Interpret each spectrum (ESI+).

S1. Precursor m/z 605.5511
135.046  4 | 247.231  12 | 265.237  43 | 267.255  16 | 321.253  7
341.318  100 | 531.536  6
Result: The ion is C39H73O4+. A better scan would help confirm this. Much of the strong signal is not assigned to this ion. RT 19.7 min.

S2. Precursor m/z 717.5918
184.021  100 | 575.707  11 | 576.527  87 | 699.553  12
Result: Ion formula probably C40H82N2O6P+. A better scan would help confirm this. Much of the strong signal is not assigned to this ion. RT 19.9 min.

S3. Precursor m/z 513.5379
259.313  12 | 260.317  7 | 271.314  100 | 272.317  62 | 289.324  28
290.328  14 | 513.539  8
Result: Likely inorganic or metal-containing ion. A better scan would help confirm this. Confidence 0.78. RT 20.2 min.

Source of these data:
Species: Homo sapiens
Acquired on: LTQ Orbitrap Velos
Strain: HEK293T-ACE2
Treatment: mock infection
Material: cells
Project: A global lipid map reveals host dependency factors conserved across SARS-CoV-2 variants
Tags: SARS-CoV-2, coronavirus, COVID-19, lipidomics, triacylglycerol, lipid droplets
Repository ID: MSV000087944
